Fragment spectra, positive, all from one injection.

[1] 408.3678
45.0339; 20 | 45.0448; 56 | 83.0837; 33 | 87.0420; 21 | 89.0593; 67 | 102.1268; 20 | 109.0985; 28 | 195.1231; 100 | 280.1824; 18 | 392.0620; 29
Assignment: Ion formula probably C22H50NO5+. tR 5.1 min.

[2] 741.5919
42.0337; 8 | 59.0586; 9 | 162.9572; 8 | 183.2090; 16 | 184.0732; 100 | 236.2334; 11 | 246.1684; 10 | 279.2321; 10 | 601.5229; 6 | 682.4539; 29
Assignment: Ion formula probably C42H82N2O6P+. Estimated probability 0.81. tR 5.4 min.
Peaks: m/z 42.0337 C2H4N+; m/z 184.0732 C5H15NO4P+; m/z 279.2321 C18H31O2+

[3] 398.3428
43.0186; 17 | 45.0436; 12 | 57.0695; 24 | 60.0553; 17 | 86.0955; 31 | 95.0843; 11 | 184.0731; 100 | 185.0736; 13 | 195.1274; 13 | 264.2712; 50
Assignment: Fragments with one fitting formula: 86.0955 C5H12N+, 57.0695 C4H9+, 43.0186 C2H3O+. tR 5.3 min.

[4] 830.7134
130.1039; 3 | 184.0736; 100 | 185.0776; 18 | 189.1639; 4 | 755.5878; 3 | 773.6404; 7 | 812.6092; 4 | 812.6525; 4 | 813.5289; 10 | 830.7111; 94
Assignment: A weak lead: SM 42:2;O2, C47H93N2O6P, [M+NH4]+. Estimated probability 0.57. tR 5.4 min.
Peaks: m/z 184.0736 C5H15NO4P+; m/z 189.1639 C14H21+; m/z 830.7111 C47H97N3O6P+ (precursor)

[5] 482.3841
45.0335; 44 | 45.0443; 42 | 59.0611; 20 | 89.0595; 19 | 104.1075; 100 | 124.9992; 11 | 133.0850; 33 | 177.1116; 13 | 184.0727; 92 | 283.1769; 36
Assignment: Fragments with one fitting formula: 104.1075 C5H14NO+, 89.0595 C4H9O2+, 59.0611 C2H7N2+, 45.0335 C2H5O+. Often a marker: 104.1075 (choline), 89.0595 (polyethylene glycol unit); isomers are possible. tR 5.0 min.

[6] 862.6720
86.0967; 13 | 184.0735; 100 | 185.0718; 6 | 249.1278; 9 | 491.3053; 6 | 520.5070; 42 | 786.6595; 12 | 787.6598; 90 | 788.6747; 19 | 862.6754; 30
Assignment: Ion formula probably C51H93NO7P+. Estimated probability 0.58. tR 5.3 min.
Peaks: m/z 86.0967 C5H12N+; m/z 184.0735 C5H15NO4P+; m/z 249.1278 C18H17O+; m/z 520.5070 C34H66NO2+; m/z 862.6754 C51H93NO7P+ (precursor)

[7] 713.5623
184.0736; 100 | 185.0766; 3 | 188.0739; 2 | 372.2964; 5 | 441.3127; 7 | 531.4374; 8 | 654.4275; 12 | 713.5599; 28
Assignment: Ion formula probably C40H78N2O6P+. Estimated probability 0.74. tR 5.5 min.
Peaks: m/z 184.0736 C5H15NO4P+; m/z 441.3127 C25H46O4P+; m/z 713.5599 C40H78N2O6P+ (precursor)

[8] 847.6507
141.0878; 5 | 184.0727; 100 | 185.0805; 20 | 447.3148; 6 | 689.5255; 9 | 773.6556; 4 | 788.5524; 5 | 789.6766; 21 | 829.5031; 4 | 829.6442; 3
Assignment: Probably PC 38:2;O, C46H88NO9P, as [M+NH4]+. Estimated probability 0.77. tR 5.3 min.
Peaks: m/z 184.0727 C5H15NO4P+; m/z 185.0805 C9H13O4+; m/z 773.6556 C44H90N2O6P+ loss of C2H2O3

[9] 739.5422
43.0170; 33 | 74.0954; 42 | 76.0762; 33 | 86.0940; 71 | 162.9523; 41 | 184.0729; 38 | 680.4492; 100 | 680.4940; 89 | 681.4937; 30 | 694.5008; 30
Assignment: Fragments with one fitting formula: 76.0762 C3H10NO+, 74.0954 C4H12N+, 43.0170 C2H3O+. tR 5.5 min.

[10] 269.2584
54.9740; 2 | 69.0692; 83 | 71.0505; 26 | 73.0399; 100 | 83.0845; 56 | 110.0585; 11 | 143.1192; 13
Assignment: Likely formula C16H32N2O ([M+H]+, ion C16H33N2O+). Estimated probability 0.74. tR 4.8 min.
Peaks: m/z 69.0692 C5H9+; m/z 73.0399 C2H5N2O+; m/z 83.0845 C6H11+

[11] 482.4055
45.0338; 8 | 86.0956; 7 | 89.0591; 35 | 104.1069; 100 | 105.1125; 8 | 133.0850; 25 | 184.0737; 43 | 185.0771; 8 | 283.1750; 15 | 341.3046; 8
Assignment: Fragments with one fitting formula: 104.1069 C5H14NO+, 89.0591 C4H9O2+, 86.0956 C5H12N+, 45.0338 C2H5O+. Often a marker: 104.1069 (choline), 89.0591 (polyethylene glycol unit); isomers are possible. tR 5.6 min.

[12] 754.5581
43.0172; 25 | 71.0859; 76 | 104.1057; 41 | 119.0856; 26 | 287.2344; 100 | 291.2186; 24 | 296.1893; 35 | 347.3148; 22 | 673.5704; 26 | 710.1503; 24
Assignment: Fragments with one fitting formula: 119.0856 C9H11+, 104.1057 C5H14NO+, 71.0859 C5H11+, 43.0172 C2H3O+. Often a marker: 104.1057 (choline); isomers are possible. tR 4.6 min.

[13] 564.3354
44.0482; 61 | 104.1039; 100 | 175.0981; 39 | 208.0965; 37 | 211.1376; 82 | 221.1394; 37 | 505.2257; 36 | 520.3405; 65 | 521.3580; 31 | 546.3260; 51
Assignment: Neutral losses: H2O to 546.3260. tR 5.1 min.

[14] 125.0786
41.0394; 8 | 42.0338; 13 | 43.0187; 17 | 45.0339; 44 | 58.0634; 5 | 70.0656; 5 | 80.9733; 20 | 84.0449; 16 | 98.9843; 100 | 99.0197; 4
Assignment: Fragments with one fitting formula: 42.0338 C2H4N+. tR 5.6 min.

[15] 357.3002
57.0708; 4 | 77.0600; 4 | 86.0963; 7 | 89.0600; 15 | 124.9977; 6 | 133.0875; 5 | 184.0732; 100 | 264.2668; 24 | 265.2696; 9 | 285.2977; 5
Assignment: Fragments with one fitting formula: 89.0600 C4H9O2+, 86.0963 C5H12N+. Often a marker: 89.0600 (polyethylene glycol unit); isomers are possible. tR 5.5 min.

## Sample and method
Species: Homo sapiens
Acquired on: 6545 Q-TOF LC/MS
Study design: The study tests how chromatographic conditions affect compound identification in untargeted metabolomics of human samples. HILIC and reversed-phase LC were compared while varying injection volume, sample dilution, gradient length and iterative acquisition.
Dose: 2 uL injection
Project: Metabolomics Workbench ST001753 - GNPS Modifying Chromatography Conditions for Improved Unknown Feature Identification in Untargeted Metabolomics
Keywords: GNPS
